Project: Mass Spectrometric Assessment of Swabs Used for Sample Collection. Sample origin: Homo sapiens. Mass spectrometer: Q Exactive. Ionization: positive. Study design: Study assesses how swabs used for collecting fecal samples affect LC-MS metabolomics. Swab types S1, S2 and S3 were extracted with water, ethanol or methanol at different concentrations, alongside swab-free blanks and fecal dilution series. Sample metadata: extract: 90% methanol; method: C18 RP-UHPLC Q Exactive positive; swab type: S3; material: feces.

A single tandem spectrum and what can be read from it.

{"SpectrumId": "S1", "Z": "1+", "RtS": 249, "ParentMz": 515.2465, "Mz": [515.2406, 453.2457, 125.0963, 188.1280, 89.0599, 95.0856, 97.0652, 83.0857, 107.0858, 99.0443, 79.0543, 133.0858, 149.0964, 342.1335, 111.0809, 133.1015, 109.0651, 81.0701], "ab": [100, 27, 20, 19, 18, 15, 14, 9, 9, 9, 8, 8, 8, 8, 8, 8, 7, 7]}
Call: By mass alone: 149.0964 C10H13O+, 111.0809 C7H11O+, 109.0651 C7H9O+, 107.0858 C8H11+, 99.0443 C5H7O2+, 97.0652 C6H9O+, 95.0856 C7H11+, 89.0599 C4H9O2+, 83.0857 C6H11+, 81.0701 C6H9+, 79.0543 C6H7+. Possible markers: 89.0599 (polyethylene glycol unit).
